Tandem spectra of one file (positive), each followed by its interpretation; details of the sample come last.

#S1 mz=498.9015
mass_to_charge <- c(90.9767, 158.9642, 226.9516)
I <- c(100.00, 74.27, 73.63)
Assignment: Likely salt cluster ion: C7H3O10F6Na6+. tR 8.2 min.

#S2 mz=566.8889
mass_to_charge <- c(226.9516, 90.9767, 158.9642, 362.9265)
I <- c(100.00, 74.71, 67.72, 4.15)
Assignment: Likely inorganic or metal-containing ion. tR 8.2 min.

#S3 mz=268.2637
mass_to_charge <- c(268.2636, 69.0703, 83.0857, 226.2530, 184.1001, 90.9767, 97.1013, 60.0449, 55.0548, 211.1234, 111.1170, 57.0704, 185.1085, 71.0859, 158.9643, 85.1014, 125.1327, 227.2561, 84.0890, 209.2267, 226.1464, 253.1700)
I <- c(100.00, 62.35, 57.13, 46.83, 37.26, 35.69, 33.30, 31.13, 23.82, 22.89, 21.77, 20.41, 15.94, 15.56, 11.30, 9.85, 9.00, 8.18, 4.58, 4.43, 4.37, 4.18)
ann <- c("precursor", "C5H9+", "C6H11+", "C15H32N+", NA, NA, "C7H13+", "C2H6NO+", "C4H7+", NA, "C8H15+", "C4H9+", NA, "C5H11+", NA, "C6H13+", "C9H17+", NA, NA, "C15H29+", NA, NA)
Assignment: Tentative composition C17H34NO+. tR 8.2 min.

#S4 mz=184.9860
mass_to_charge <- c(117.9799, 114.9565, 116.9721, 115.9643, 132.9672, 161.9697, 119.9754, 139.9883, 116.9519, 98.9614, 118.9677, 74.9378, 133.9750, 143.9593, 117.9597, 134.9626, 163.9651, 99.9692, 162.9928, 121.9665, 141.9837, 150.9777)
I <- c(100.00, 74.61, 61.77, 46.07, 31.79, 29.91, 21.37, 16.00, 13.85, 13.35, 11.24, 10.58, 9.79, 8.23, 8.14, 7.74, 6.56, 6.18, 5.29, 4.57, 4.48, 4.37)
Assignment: Likely inorganic or metal-containing ion. tR 8.2 min.

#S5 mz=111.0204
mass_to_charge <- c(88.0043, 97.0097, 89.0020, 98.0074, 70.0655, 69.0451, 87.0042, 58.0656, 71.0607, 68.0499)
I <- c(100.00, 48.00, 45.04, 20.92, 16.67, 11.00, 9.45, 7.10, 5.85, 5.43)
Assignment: No confident match or formula. tR 8.2 min.

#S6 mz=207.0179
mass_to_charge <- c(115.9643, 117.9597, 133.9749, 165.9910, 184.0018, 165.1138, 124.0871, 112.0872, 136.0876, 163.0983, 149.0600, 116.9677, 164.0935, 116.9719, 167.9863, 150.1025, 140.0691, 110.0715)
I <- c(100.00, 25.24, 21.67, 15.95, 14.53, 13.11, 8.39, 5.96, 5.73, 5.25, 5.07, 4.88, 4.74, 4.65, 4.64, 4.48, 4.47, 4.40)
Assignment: Likely inorganic or metal-containing ion. tR 8.3 min.

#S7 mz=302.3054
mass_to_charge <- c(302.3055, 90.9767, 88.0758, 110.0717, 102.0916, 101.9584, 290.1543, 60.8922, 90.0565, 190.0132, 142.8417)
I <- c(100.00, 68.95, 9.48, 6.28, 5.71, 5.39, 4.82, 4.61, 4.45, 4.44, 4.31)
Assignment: Composition C18H40NO2+; not identified further. This scan alone may not settle the call. tR 8.3 min.

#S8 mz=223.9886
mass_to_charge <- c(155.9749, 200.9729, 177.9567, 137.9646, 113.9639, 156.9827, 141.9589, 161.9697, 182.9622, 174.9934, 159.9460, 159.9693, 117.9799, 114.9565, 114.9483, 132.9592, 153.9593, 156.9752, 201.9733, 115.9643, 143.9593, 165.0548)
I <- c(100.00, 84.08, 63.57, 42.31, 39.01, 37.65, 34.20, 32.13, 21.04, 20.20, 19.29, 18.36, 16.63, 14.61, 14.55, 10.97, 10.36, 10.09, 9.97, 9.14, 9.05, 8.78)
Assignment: Likely inorganic or metal-containing ion. tR 8.3 min.

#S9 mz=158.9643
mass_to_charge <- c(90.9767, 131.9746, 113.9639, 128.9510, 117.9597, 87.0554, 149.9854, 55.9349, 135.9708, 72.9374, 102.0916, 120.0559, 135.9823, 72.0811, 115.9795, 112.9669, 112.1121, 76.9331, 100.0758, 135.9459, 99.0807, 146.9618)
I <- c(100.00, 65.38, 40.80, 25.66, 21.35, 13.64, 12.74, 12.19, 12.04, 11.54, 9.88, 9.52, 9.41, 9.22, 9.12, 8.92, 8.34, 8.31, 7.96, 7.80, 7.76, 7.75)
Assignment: Likely inorganic or metal-containing ion. This scan alone may not settle the call. tR 8.3 min.

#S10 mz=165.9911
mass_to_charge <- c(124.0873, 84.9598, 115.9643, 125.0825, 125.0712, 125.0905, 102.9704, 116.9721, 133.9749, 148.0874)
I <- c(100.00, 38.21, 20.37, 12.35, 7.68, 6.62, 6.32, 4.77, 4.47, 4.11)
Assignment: Likely inorganic or metal-containing ion. This scan alone may not settle the call. tR 8.3 min.

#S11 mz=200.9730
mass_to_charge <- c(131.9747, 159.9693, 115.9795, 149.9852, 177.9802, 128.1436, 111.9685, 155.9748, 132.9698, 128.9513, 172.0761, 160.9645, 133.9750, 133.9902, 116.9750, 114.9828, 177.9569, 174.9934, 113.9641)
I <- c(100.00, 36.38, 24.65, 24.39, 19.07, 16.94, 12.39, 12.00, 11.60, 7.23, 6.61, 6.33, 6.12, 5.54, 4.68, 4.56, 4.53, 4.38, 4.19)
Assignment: Likely inorganic or metal-containing ion. tR 8.3 min.

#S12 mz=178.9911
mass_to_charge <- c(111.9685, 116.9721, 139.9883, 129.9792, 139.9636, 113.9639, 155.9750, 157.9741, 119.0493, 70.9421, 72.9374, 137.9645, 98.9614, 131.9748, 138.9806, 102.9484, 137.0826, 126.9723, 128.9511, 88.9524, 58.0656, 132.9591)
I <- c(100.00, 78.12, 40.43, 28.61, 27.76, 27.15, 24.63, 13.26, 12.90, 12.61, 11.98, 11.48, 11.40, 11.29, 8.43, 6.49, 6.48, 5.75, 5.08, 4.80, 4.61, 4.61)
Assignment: Likely inorganic or metal-containing ion. tR 8.3 min.

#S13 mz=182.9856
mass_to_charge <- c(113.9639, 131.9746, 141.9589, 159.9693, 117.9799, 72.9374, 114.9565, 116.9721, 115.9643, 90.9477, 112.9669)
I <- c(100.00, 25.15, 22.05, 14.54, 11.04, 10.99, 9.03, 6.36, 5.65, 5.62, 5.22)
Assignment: Likely inorganic or metal-containing ion. tR 8.3 min.

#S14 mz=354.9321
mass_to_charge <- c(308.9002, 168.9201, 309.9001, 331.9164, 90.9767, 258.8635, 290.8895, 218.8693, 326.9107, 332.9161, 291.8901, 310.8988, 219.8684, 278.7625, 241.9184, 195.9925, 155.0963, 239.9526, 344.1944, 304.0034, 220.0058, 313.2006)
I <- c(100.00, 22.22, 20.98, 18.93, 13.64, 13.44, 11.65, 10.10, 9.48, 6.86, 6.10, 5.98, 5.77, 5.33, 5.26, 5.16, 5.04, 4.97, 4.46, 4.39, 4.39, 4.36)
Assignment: Likely inorganic or metal-containing ion. tR 8.3 min.

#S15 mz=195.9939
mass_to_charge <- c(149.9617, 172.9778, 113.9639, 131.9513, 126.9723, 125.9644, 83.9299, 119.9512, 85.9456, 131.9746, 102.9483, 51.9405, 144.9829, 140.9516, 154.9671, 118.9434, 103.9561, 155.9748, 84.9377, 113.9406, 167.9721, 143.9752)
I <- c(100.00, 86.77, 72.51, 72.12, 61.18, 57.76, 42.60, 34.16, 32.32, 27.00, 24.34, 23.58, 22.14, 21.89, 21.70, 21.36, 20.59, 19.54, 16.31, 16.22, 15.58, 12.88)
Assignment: Likely inorganic or metal-containing ion. tR 8.3 min.

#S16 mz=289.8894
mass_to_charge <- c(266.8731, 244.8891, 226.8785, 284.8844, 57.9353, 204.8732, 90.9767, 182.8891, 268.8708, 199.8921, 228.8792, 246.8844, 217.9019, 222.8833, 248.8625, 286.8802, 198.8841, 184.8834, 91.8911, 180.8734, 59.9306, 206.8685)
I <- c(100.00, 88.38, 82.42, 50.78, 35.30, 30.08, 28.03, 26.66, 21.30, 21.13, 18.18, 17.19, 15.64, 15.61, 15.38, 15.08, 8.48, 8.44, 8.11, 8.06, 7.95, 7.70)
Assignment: Likely inorganic or metal-containing ion. tR 8.3 min.

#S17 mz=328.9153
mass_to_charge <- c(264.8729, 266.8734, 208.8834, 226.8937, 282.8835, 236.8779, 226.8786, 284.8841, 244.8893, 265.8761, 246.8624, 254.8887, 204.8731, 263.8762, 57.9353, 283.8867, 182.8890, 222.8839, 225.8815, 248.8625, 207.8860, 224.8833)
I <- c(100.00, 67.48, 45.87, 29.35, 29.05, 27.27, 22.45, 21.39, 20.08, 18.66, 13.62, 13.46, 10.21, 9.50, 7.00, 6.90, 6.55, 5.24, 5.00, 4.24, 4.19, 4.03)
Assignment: Likely inorganic or metal-containing ion. tR 8.3 min.

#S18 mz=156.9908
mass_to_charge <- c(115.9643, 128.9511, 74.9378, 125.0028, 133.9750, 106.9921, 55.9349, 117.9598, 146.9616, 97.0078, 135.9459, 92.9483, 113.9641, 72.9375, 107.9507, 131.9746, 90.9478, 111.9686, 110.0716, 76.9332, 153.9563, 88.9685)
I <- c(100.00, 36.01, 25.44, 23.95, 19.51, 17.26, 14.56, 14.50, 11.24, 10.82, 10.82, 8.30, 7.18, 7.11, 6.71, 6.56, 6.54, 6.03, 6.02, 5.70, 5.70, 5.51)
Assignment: Likely inorganic or metal-containing ion. tR 8.3 min.

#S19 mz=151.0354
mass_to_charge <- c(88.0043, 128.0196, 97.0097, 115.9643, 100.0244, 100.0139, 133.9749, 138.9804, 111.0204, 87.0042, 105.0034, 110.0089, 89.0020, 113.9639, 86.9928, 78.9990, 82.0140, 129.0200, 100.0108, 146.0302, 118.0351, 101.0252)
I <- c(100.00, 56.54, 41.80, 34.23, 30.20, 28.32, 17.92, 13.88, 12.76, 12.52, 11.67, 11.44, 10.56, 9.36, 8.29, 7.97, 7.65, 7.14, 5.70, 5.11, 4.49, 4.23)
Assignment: Likely magnesium adduct ion: MgC5H7N2O2+. This scan alone may not settle the call. tR 8.3 min.

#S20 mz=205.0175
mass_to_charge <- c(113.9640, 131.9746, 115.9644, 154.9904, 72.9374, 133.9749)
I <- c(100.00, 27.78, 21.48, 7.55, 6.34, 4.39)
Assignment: Likely inorganic or metal-containing ion. tR 8.4 min.

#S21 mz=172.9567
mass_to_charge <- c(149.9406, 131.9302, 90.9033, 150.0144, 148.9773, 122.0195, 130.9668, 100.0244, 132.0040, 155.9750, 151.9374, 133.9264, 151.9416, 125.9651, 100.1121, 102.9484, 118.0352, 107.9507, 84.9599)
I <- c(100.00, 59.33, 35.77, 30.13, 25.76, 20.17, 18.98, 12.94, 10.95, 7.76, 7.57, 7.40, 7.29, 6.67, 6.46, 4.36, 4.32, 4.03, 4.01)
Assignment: Likely iron adduct ion: FeC4H6N2Cl+. tR 8.4 min.

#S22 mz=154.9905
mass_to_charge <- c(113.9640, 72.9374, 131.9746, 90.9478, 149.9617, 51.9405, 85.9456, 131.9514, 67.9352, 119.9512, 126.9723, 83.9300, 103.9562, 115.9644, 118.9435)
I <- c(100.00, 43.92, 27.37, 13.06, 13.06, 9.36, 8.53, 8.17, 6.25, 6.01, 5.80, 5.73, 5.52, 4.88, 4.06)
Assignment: Likely inorganic or metal-containing ion. tR 8.4 min.
